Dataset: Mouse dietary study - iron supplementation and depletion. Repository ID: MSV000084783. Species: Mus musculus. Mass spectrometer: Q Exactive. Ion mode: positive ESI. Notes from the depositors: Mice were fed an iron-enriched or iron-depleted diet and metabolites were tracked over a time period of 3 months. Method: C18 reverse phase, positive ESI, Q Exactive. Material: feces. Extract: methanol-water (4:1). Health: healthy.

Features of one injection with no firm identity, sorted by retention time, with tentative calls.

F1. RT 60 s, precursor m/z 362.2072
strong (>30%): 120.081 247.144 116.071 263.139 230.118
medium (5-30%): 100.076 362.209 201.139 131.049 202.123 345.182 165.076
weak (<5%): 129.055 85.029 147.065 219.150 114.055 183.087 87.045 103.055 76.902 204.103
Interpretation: Fragments: 247.144 C14H19N2O2+, 120.081 C8H10N+. [M+H]+ of C19H27N3O4; a weak lead is Val-Phe-Pro, CC(C)C(N)C(=O)NC(Cc1ccccc1)C(=O)N1CCCC1C(=O)O or something close to it. Confidence 0.52.

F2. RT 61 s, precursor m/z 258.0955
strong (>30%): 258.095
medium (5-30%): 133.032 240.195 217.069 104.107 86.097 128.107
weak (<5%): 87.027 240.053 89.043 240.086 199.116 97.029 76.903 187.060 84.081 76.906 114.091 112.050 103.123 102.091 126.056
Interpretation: Composition C9H17NNaO6+; not identified further. This ion alone may not settle the call.

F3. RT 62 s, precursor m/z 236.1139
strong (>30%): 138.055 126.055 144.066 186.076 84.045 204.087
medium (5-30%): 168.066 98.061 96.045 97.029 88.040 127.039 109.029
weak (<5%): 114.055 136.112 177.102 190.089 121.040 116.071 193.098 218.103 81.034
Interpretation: Fragment formulas: 138.055 C7H8NO2+, 126.055 C6H8NO2+. Likely Methyl 2-acetamido-2-deoxy-glucopyranoside, COC1OC(CO)C(O)C(O)C1NC(C)=O or a close isomer (C9H17NO6, [M+H]+). Class: Organooxygen compounds. Confidence 0.77.

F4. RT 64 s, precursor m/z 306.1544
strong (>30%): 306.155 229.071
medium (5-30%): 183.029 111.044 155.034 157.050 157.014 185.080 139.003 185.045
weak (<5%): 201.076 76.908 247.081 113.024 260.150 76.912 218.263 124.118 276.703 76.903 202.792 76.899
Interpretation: Ion formula probably C13H24NO7+. Confidence 0.81.

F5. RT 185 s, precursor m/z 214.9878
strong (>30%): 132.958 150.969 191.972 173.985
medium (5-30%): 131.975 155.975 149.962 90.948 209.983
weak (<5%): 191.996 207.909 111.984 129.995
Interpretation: Reads as inorganic or metal-containing ion. Confidence 0.80.

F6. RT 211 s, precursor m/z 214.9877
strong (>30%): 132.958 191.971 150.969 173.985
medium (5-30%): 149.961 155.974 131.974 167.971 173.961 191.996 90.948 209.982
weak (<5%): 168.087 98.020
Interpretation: Reads as inorganic or metal-containing ion. Confidence 0.80.

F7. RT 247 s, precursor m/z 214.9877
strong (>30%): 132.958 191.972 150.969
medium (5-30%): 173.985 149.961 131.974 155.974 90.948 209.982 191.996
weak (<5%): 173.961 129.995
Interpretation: Reads as inorganic or metal-containing ion. Confidence 0.80.

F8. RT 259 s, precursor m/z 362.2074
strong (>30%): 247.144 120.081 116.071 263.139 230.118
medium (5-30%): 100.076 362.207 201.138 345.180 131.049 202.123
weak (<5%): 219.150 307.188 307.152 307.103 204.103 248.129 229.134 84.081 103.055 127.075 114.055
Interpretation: [M+H]+ of C19H27N3O4; a weak lead is Val-Phe-Pro, CC(C)C(N)C(=O)NC(Cc1ccccc1)C(=O)N1CCCC1C(=O)O or something close to it. Class: Carboxylic acids and derivatives. Confidence 0.52.

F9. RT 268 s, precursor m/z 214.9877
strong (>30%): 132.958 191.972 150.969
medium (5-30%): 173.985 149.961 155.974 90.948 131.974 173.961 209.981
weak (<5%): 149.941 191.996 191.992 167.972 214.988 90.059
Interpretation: Reads as inorganic or metal-containing ion. Confidence 0.80.

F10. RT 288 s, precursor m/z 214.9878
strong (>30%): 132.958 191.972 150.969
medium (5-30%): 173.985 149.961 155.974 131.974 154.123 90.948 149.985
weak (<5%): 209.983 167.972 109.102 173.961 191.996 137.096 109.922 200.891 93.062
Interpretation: Reads as inorganic or metal-containing ion. Confidence 0.80.

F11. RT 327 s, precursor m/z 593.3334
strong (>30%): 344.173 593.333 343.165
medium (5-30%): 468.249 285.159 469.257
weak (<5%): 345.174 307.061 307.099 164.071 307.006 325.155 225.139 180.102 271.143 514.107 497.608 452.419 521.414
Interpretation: Likely formula C33H44N4O6 ([M+H]+, ion C33H45N4O6+). Confidence 0.74.
Chance of each structure for C33H44N4O6 [M+H]+: CCC1=C(C)C(Cc2[nH]c(C=C3N=C(CC4NC(=O)C(C)C4CC)C(C)=C3CCC(=O)O)c(CCC(=O)O)c2C)NC1=O (in silico) 16%; not listed 84%

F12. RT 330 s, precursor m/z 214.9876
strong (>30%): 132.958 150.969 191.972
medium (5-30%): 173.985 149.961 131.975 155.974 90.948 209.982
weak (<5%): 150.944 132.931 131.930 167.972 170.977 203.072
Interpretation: Reads as inorganic or metal-containing ion. Confidence 0.80.

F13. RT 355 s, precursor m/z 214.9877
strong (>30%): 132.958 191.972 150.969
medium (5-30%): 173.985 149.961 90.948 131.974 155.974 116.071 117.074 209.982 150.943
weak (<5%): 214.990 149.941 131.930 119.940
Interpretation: Reads as inorganic or metal-containing ion. Confidence 0.80.

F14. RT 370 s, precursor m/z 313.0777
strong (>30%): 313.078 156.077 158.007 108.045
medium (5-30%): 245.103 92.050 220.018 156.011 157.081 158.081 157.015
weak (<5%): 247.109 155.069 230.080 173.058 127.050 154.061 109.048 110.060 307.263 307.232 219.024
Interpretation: Low-mass fragments fit 156.077 C6H10N3O2+, 108.045 C6H6NO+, 92.050 C6H6N+.

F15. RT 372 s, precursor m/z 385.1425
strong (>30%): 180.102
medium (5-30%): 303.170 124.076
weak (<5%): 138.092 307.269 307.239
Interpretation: Candidate ion formulas, none certain: C17H25N2O6S+ (score 0.38, explains 90%).

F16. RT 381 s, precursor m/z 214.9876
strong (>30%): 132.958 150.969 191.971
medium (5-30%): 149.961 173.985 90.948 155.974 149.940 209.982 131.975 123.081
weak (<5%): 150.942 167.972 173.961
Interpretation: Reads as inorganic or metal-containing ion. Confidence 0.80.

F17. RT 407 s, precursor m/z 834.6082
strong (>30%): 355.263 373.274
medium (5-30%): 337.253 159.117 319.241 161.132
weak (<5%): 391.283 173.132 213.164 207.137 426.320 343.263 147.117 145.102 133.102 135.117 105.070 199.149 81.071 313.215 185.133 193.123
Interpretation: Ion formula probably C48H84NO10+. Confidence 0.62.

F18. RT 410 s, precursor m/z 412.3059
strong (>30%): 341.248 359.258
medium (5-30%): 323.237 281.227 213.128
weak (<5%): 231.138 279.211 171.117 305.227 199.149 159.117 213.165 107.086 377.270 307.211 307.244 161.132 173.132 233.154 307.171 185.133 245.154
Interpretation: [M+NH4]+ of C23H38O5; best candidate, uncertain: Norcholic acid, CC(CC(=O)O)C1CCC2C3C(O)CC4CC(O)CCC4(C)C3CC(O)C12C. Class: Steroids and steroid derivatives. Confidence 0.53.
Chance of each structure for C23H38O5 [M+NH4]+: Norcholic acid, CC(CC(=O)O)C1CCC2C3C(O)CC4CC(O)CCC4(C)C3CC(O)C12C 53%; CC(CCC(=O)O)C1CCC2C1C(O)CC1C2C(O)CC2CC(O)CCC21C 8%; CC(CCC(=O)O)C1CCC2C3C(O)CC4CC(O)CCC4C3CC(O)C12C 5%; Noravicholic acid, CC(CC(=O)O)C1C(O)CC2C3C(O)CC4CC(O)CCC4(C)C3CCC21C 4%; CC(CCC(=O)O)C1C(O)CC2C1CCC1C2C(O)CC2CC(O)CCC21C 4%; not listed 26%

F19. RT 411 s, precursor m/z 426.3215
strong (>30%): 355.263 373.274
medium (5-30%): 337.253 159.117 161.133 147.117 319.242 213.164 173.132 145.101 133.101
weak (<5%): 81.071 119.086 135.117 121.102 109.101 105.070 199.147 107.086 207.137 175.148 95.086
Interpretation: [M+NH4]+ of C24H40O5, probably Muricholic acid, CC(CCC(=O)O)C1CCC2C3C(O)C(O)C4CC(O)CCC4(C)C3CCC12C. Class: Steroids and steroid derivatives. Confidence 0.73.
Chance of each structure for C24H40O5 [M+NH4]+: Muricholic acid, CC(CCC(=O)O)C1CCC2C3C(O)C(O)C4CC(O)CCC4(C)C3CCC12C 73%; CC(CCC(=O)O)C1CCC2C3C(O)CC4CC(O)CCC4(C)C3C(O)CC12C 5%; not listed 22%

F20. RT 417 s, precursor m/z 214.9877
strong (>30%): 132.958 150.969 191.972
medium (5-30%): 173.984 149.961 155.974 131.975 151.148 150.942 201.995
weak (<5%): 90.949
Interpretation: Reads as inorganic or metal-containing ion. Confidence 0.80.

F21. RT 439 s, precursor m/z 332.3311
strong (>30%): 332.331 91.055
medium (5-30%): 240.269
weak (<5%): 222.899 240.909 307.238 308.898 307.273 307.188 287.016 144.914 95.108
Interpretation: [M]+ of C23H42N; a weak lead is Benzyl-dimethyl-tetradecylammonium, CCCCCCCCCCCCCC[N+](C)(C)Cc1ccccc1 or something close to it. Class: Benzene and substituted derivatives. Confidence 0.62.
Chance of each structure: Benzyl-dimethyl-tetradecylammonium, CCCCCCCCCCCCCC[N+](C)(C)Cc1ccccc1 as [M]+ 62%; Piptamine(antibiotic), CCCCCCCCCCCCCCCN(C)Cc1ccccc1 as [M+H]+ 5%; N-benzylhexadecan-1-amine, CCCCCCCCCCCCCCCCNCc1ccccc1 as [M+H]+ 4%; not listed 29%

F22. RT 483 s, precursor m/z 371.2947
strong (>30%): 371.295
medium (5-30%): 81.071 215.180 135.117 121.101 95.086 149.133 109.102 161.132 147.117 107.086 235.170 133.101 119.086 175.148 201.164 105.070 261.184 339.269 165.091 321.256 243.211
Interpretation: Likely Methyl Deoxycholate, COC(=O)CCC(C)C1CCC2C3CCC4CC(O)CCC4(C)C3CC(O)C12C or a close isomer (C25H42O4, [M+H-2H2O]+). Class: Steroids and steroid derivatives. Confidence 0.84.
Chance of each structure: Methyl Deoxycholate, COC(=O)CCC(C)C1CCC2C3CCC4CC(O)CCC4(C)C3CC(O)C12C as [M+H-2H2O]+ 48%; COC(=O)CCC(C)C1CCC2C3C(O)CC4CC(O)CCC4(C)C3CCC12C as [M+H-2H2O]+ 6%; COC(=O)CCC(C)C1CCC2C3CCC4C=CCCC4(C)C3CC(O)C12C as [M+H-H2O]+ 5%; COC(=O)CCC(C)C1CCC2C3CCC4CC(O)CCC4(C)C3C(O)CC12C as [M+H-2H2O]+ 5%; CC(CCC(=O)O)C1(C)CCC2C3C(O)CC4CC(O)CCC4(C)C3CCC21C as [M+H-2H2O]+ 3%; not listed 33%
